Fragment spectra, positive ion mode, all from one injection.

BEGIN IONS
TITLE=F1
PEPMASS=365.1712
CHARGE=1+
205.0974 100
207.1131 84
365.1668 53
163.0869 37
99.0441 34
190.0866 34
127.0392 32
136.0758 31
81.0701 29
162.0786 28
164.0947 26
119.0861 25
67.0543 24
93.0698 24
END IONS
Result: Fragments with one fitting formula: 136.0758 C8H10NO+, 127.0392 C6H7O3+, 119.0861 C9H11+, 99.0441 C5H7O2+, 93.0698 C7H9+, 81.0701 C6H9+, 67.0543 C5H7+. Tentative formulas, best first: C18H25N2O6+ (100% of fragment height). Retention 151 s.

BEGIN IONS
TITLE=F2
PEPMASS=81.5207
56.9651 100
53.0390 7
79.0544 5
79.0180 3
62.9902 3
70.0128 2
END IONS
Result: No confident match or formula. Retention 119 s.

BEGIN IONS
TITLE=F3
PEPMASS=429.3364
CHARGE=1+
411.2877 100
411.3270 90 C28H43O2+
95.0855 74 C7H11+
145.1012 73 C11H13+
81.0699 72 C6H9+
165.0911 67 C10H13O2+
105.0700 65 C8H9+
107.0855 64 C8H11+
93.0699 63 C7H9+
119.0856 61 C9H11+
159.1169 55 C12H15+
109.1011 50 C8H13+
133.1012 46 C10H13+
147.1169 45 C11H15+
END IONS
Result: C28H45O3+; most likely C28H48O5 as [M+H-2H2O]+. No structure assigned. (p = 0.73). Retention 178 s.

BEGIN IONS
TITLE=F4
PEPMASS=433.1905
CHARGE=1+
70.0652 100 C4H8N+
302.1493 33 C16H20N3O3+
104.0529 17 C4H10NS+
433.1902 16 precursor
188.0707 15 C11H10NO2+
86.0965 14 C5H12N+
205.0973 9 C11H13N2O2+
159.0917 9 C10H11N2+
56.0498 9 C3H6N+
263.1393 9 C14H19N2O3+
120.0809 8 C8H10N+
201.1062 7 C9H17N2OS+
229.1002 7 C10H17N2O2S+
274.1182 7 C14H16N3O3+
END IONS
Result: [M+H]+ of C21H28N4O4S; probably CSCCC(N)C(=O)N1CCCC1C(=O)NC(Cc1c[nH]c2ccccc12)C(=O)O or a near isomer. Likely class: Carboxylic acids and derivatives. (p = 0.81). Retention 142 s.
Chance of each structure for C21H28N4O4S [M+H]+: CSCCC(N)C(=O)N1CCCC1C(=O)NC(Cc1c[nH]c2ccccc12)C(=O)O, p=0.81 | other, p=0.19

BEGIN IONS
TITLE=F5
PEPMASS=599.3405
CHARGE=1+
70.0652 100 C4H8N+
203.1027 46 C8H15N2O4+
413.2397 15 C19H33N4O6+
183.1494 12 C10H19N2O+
159.1129 10 C7H15N2O2+
211.1442 8 C11H19N2O2+
72.0808 5 C4H10N+
284.1606 5 C13H22N3O4+
397.2447 4
86.0965 3
187.1079 3
END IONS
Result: C27H47N6O9+; most likely C27H46N6O9 as [M+H]+. No structure assigned. Likely class: Polypeptides. This scan alone may not settle the call. (p = 0.92). Retention 136 s.

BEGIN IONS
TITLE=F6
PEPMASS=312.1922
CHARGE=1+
70.0653 100 C4H8N+
312.1919 37 precursor
215.1392 31 C10H19N2O3+
180.0883 7
110.0714 6 C5H8N3+
84.0446 5 C4H6NO+
98.0602 5 C5H8NO+
72.0809 4 C4H10N+
86.0964 3
120.0807 3
183.0848 2
60.0447 2
END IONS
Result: Tentatively Pro-Pro-Val, CC(C)C(NC(=O)C1CCCN1C(=O)C1CCCN1)C(=O)O or a related isomer (C15H25N3O4, [M+H]+). Likely class: Polypeptides. (p = 0.67). Retention 97 s.
Chance of each structure for C15H25N3O4 [M+H]+: Pro-Pro-Val, CC(C)C(NC(=O)C1CCCN1C(=O)C1CCCN1)C(=O)O, p=0.67 | other, p=0.33

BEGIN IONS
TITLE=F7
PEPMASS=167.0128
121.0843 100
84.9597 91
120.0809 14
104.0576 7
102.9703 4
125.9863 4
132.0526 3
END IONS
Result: Likely inorganic or metal-containing ion. This scan alone may not settle the call. (p = 0.78). Retention 88 s.

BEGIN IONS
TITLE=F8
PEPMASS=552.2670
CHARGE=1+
70.0652 100 C4H8N+
279.1340 57 C14H19N2O4+
72.0808 28 C4H10N+
110.0714 5 C5H8N3+
86.0965 5 C5H12N+
318.1659 5 C13H24N3O6+
120.0808 4
256.1292 3
60.0447 3
136.0758 3
84.0444 3
102.0550 3
55.0546 2
END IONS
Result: Tentative composition C25H38N5O9+. (p = 0.58). Retention 133 s.

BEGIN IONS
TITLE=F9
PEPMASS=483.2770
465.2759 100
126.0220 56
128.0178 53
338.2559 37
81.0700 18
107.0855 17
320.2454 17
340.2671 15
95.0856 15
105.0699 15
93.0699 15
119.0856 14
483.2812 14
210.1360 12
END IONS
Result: Fragments with one fitting formula: 119.0856 C9H11+, 107.0855 C8H11+, 105.0699 C8H9+, 95.0856 C7H11+, 93.0699 C7H9+, 81.0700 C6H9+. Retention 152 s.

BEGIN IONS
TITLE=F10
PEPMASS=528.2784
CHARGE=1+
474.2465 100 C22H32N7O5+
86.0965 35 C5H12N+
70.0653 33 C4H8N+
197.0806 13 C10H13O4+
483.2541 12
105.0700 12 C8H9+
474.7457 11
91.0545 10 C7H7+
107.0856 9 C8H11+
95.0856 9 C7H11+
302.1490 8
138.0551 7 C7H8NO2+
81.0699 7 C6H9+
119.0854 7 C9H11+
END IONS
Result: Tentative composition C22H38N7O8+. The call may need more than this one scan. (p = 0.68). Retention 151 s.

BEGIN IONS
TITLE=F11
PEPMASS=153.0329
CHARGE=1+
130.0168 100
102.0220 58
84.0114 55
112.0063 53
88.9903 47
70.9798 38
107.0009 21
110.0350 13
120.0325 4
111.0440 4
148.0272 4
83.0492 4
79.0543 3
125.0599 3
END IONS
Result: Reads as magnesium adduct ion (MgC5H9N2S+). (p = 0.64). Retention 103 s.

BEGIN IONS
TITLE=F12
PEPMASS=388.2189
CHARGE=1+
84.0444 100 C4H6NO+
240.0980 44 C10H14N3O4+
370.2083 41 C16H28N5O5+
129.0658 41 C5H9N2O2+
86.0964 37 C5H12N+
83.0604 35 C4H7N2+
128.0818 26 C5H10N3O+
132.1019 19 C6H14NO2+
101.0710 13 C4H9N2O+
211.1190 11 C9H15N4O2+
72.0808 9 C4H10N+
239.1139 9 C10H15N4O3+
197.1283 9 C10H17N2O2+
257.1243 9 C10H17N4O4+
END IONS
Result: Tentatively Gln-Gln-Ile, CCC(C)C(NC(=O)C(CCC(N)=O)NC(=O)C(N)CCC(N)=O)C(=O)O or a related isomer (C16H29N5O6, [M+H]+). (p = 0.51). Retention 89 s.
Chance of each structure for C16H29N5O6 [M+H]+: Gln-Gln-Leu, CC(C)CC(NC(=O)C(CCC(N)=O)NC(=O)C(N)CCC(N)=O)C(=O)O, p=0.28 | Gln-Gln-Ile, CCC(C)C(NC(=O)C(CCC(N)=O)NC(=O)C(N)CCC(N)=O)C(=O)O, p=0.15 | other, p=0.57

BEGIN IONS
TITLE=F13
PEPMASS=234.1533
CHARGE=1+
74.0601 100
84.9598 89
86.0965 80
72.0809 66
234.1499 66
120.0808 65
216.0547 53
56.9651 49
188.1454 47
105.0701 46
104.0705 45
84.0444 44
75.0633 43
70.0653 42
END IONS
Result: C10H21N2O4+; most likely C10H20N2O4 as [M+H]+. No structure assigned. Likely class: Carboxylic acids and derivatives. The selected precursor is its M+1 isotope peak. (p = 0.86). Retention 109 s.

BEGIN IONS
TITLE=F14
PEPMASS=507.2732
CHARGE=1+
507.2737 100 precursor
85.0285 67 C4H5O2+
126.0220 41 C2H8NO3S+
60.0811 21 C3H10N+
382.2589 19 C21H36NO5+
119.0856 17 C9H11+
93.0700 13 C7H9+
144.1020 12 C7H14NO2+
221.1536 12 C14H21O2+
185.1326 10 C14H17+
91.0543 10 C7H7+
95.0856 10 C7H11+
175.1483 9 C13H19+
67.0544 9 C5H7+
END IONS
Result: C23H43N2O8S+; most likely C23H42N2O8S as [M+H]+. No structure assigned. (p = 0.77). Retention 146 s.
Chance of each structure for C23H42N2O8S [M+H]+: C[N+](C)(C)CC(CC(=O)[O-])OC(=O)CCCCCCCC=CCCCC(=O)NCCS(=O)(=O)O (in silico), p=0.11 | other, p=0.89

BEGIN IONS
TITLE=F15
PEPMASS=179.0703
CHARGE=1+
147.0441 100 C9H7O2+
119.0492 31 C8H7O+
91.0543 12 C7H7+
END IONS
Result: Tentatively Methyl 4-hydroxycinnamate, COC(=O)C=Cc1ccc(O)cc1 (C10H10O3, [M+H]+). Likely class: Cinnamic acids and derivatives. (p = 0.66). Retention 153 s.
Chance of each structure for C10H10O3 [M+H]+: Methyl 4-hydroxycinnamate, COC(=O)C=Cc1ccc(O)cc1, p=0.66 | methyl (2E)-3-(3-hydroxyphenyl)acrylate, COC(=O)C=Cc1cccc(O)c1, p=0.04 | other, p=0.30

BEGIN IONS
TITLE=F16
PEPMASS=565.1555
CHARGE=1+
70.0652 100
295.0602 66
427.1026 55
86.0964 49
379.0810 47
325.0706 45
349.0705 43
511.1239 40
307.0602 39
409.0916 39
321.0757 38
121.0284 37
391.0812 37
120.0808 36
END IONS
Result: Precursor loses 3 H2O to 511.1239. Fragments with one fitting formula: 120.0808 C8H10N+, 86.0964 C5H12N+, 70.0652 C4H8N+. Retention 136 s.

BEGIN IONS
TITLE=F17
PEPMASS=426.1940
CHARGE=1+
165.0912 100 C10H13O2+
301.1804 34 C19H25O3+
126.0221 29 C2H8NO3S+
426.1928 27 precursor
203.1067 26 C13H15O2+
283.1693 14 C19H23O2+
137.0964 11 C9H13O+
149.0961 11 C10H13O+
70.0653 9 C4H8N+
189.0913 8 C12H13O2+
109.1012 8 C8H13+
105.0698 8 C8H9+
95.0855 8 C7H11+
93.0700 7 C7H9+
END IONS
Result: C21H32NO6S+; most likely C21H31NO6S as [M+H]+. No structure assigned. (p = 0.80). Retention 148 s.

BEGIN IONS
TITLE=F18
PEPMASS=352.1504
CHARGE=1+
120.0808 100 C8H10N+
166.0863 50 C9H12NO2+
84.0444 47 C4H6NO+
159.0764 47 C6H11N2O3+
102.0550 46 C4H8NO2+
141.0658 41 C6H9N2O2+
187.0714 39 C7H11N2O4+
274.0922 29
121.0284 20 C7H5O2+
96.0444 19 C5H6NO+
124.0393 17 C6H6NO2+
162.0550 15 C9H8NO2+
70.0652 11 C4H8N+
72.0808 10 C4H10N+
END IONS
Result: Tentatively Gly-Glu-Phe, NCC(=O)NC(CCC(=O)O)C(=O)NC(Cc1ccccc1)C(=O)O or a related isomer (C16H21N3O6, [M+H]+). (p = 0.64). Retention 125 s.
Chance of each structure for C16H21N3O6 [M+H]+: Gly-Glu-Phe, NCC(=O)NC(CCC(=O)O)C(=O)NC(Cc1ccccc1)C(=O)O, p=0.64 | Glu-Gly-Phe, NC(CCC(=O)O)C(=O)NCC(=O)NC(Cc1ccccc1)C(=O)O, p=0.04 | other, p=0.32

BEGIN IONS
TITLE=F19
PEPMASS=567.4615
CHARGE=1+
81.0699 100 C6H9+
95.0856 92 C7H11+
67.0544 73 C5H7+
279.2320 68 C18H31O2+
69.0700 45 C5H9+
109.1013 39 C8H13+
93.0700 35 C7H9+
55.0546 32 C4H7+
567.4623 30 precursor
121.1012 29 C9H13+
79.0543 27 C6H7+
135.1169 26 C10H15+
83.0855 25 C6H11+
107.0856 23 C8H11+
END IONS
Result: Tentative composition C34H63O6+. (p = 0.53). Retention 184 s.

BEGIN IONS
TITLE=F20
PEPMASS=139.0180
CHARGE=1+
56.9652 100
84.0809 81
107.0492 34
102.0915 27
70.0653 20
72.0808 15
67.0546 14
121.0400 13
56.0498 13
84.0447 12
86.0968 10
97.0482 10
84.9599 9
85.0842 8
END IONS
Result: Likely inorganic or metal-containing ion. This scan alone may not settle the call. (p = 0.78). Retention 129 s.

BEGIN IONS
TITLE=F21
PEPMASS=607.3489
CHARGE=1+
358.1884 100 C20H26N2O4+•
357.1809 69 C20H25N2O4+
607.3488 48 precursor
194.1177 45 C11H16NO2+
180.1020 32 C10H14NO2+
285.1598 24 C17H21N2O2+
317.1861 24 C18H25N2O3+
482.2660 19 C27H36N3O5+
211.1229 19 C14H15N2+
299.1755 18 C18H23N2O2+
225.1387 17 C15H17N2+
164.0706 17 C9H10NO2+
136.0758 16 C8H10NO+
303.1703 15 C17H23N2O3+
END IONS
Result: C34H47N4O6+; most likely C34H46N4O6 as [M+H]+. No structure assigned. Likely class: Tetrapyrroles and derivatives. This scan alone may not settle the call. (p = 0.89). Retention 166 s.

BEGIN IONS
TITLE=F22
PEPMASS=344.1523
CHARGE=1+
177.1275 100 C12H17O+
86.0965 92 C5H12N+
135.0806 90 C9H11O+
344.1523 54 precursor
72.0809 50 C4H10N+
185.1651 35
219.1382 34 C14H19O2+
213.1599 27
191.1432 24 C13H19O+
70.0652 23 C4H8N+
126.0220 18 C2H8NO3S+
95.0856 14 C7H11+
121.1013 11 C9H13+
107.0856 10 C8H11+
END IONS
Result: C16H26NO5S+; most likely C16H25NO5S as [M+H]+. No structure assigned. (p = 0.71). Retention 146 s.

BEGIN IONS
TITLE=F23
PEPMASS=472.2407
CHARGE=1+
70.0652 100 C4H8N+
187.1078 42 C8H15N2O3+
86.0964 39 C5H12N+
173.0922 30 C7H13N2O3+
84.0444 6 C4H6NO+
288.1555 5 C12H22N3O5+
74.0601 5 C3H8NO+
157.1337 5 C8H17N2O+
72.0808 4 C4H10N+
229.1548 4 C11H21N2O3+
185.1287 4 C9H17N2O2+
270.1451 4
454.2695 4
286.1763 3
END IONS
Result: C20H34N5O8+; most likely C20H33N5O8 as [M+H]+. No structure assigned. Likely class: Polypeptides. (p = 0.89). Retention 128 s.

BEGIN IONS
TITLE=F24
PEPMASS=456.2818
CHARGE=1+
70.0652 100 C4H8N+
86.0965 72 C5H12N+
229.1549 50 C11H21N2O3+
126.0220 21
173.0922 20 C7H13N2O3+
215.1396 13 C10H19N2O3+
105.0700 12 C8H9+
133.1012 11 C10H13+
184.0735 10
200.1396 9 C9H18N3O2+
93.0699 8 C7H9+
91.0544 8 C7H7+
81.0698 7 C6H9+
72.0809 7 C4H10N+
END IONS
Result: C21H38N5O6+; most likely C21H37N5O6 as [M+H]+. No structure assigned. (p = 0.80). Retention 143 s.

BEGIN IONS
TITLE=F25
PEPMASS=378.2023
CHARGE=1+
70.0652 100 C4H8N+
279.1339 29 C14H19N2O4+
72.0808 29 C4H10N+
136.0758 16 C8H10NO+
116.0706 14 C5H10NO2+
378.2049 10 precursor
120.0808 8 C8H10N+
197.1286 6 C10H17N2O2+
235.1441 6 C13H19N2O2+
169.1335 5 C9H17N2O+
231.0980 4 C9H15N2O5+
229.1184 4 C10H17N2O4+
86.0964 4 C5H12N+
84.0444 4 C4H6NO+
END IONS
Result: Tentatively Tyr-Val-Pro, CC(C)C(NC(=O)C(N)Cc1ccc(O)cc1)C(=O)N1CCCC1C(=O)O or a related isomer (C19H27N3O5, [M+H]+). Likely class: Carboxylic acids and derivatives. This scan alone may not settle the call. (p = 0.52). Retention 130 s.
Chance of each structure for C19H27N3O5 [M+H]+: Val-Tyr-Pro, CC(C)C(N)C(=O)NC(Cc1ccc(O)cc1)C(=O)N1CCCC1C(=O)O, p=0.25 | Tyr-Val-Pro, CC(C)C(NC(=O)C(N)Cc1ccc(O)cc1)C(=O)N1CCCC1C(=O)O, p=0.18 | other, p=0.57

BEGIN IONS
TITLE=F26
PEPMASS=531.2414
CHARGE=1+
70.0653 100 C4H8N+
215.1392 75 C10H19N2O3+
127.0869 10 C6H11N2O+
88.0393 8 C3H6NO2+
272.1610 7 C12H22N3O4+
155.0819 6 C7H11N2O2+
185.0563 6
72.0809 6 C4H10N+
242.0769 5 C9H12N3O5+
329.1812 5
317.1091 4 C11H17N4O7+
86.0964 4 C5H12N+
169.1336 4
130.0498 4
END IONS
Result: C21H35N6O10+; most likely C21H34N6O10 as [M+H]+. No structure assigned. Likely class: Polypeptides. (p = 0.90). Retention 101 s.
Chance of each structure for C21H34N6O10 [M+H]+: CC(C)C(NC(=O)C1CCCN1C(=O)CNC(=O)CNC(=O)C(CC(=O)O)NC(=O)C(N)CO)C(=O)O (in silico), p=0.13 | other, p=0.87

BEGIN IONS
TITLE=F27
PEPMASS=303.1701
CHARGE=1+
180.1021 100 C10H14NO2+
124.0758 28 C7H10NO+
257.1288 25 C15H17N2O2+
303.1700 12 precursor
138.0915 10 C8H12NO+
120.0809 9 C8H10N+
229.1340 8 C14H17N2O+
96.0808 6 C6H10N+
121.0887 6
285.1228 5
81.0700 4 C6H9+
86.0964 4
93.0700 3
107.0856 3
END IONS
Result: Tentative composition C17H23N2O3+. (p = 0.75). Retention 144 s.

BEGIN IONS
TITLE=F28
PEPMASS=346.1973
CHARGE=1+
72.0808 100 C4H10N+
229.1184 46 C10H17N2O4+
70.0652 46 C4H8N+
201.1235 26 C9H17N2O3+
86.0964 23 C5H12N+
247.1098 16
84.0444 13 C4H6NO+
183.1129 12 C9H15N2O2+
102.0550 12 C4H8NO2+
55.0546 8 C4H7+
118.0863 7 C5H12NO2+
199.1807 6 C11H23N2O+
197.1285 4
169.1336 4
END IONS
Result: C15H28N3O6+; most likely C15H27N3O6 as [M+H]+. No structure assigned. (p = 0.97). Retention 130 s.
Chance of each structure for C15H27N3O6 [M+H]+: Val-Glu-Val, CC(C)C(N)C(=O)NC(CCC(=O)O)C(=O)NC(C(=O)O)C(C)C, p=0.28 | Glu-Val-Val, CC(C)C(NC(=O)C(NC(=O)C(N)CCC(=O)O)C(C)C)C(=O)O, p=0.10 | other, p=0.62

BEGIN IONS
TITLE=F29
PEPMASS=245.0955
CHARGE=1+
86.0965 100 C5H12N+
245.0957 85 precursor
116.0165 66 C4H6NOS+
162.0220 29 C5H8NO3S+
58.9953 24 C2H3S+
144.0115 20 C5H6NO2S+
70.0653 17 C4H8N+
142.0686 16 C7H12NS+
120.0808 16 C8H10N+
72.0809 13 C4H10N+
86.9899 9 C3H3OS+
69.0699 7 C5H9+
55.0546 7 C4H7+
113.0351 6 C4H5N2O2+
END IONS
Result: Tentative composition C10H17N2O3S+. Likely class: Carboxylic acids and derivatives. (p = 0.65). Retention 147 s.
Chance of each structure for C10H18N2O4S [M+H-H2O]+: CCCCC(=O)NC(CS)C(=O)NCC(=O)O (in silico), p=0.12 | other, p=0.88

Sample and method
Species: Mus musculus
Acquired on: Q Exactive
This injection: treatment: Trypanosoma cruzi infection; method: C8 reverse phase, positive mode, Q Exactive ddMS2; time: 89 days post infection; material: small intestine contents
Project: Mice GIMap Small-Intestine Positive
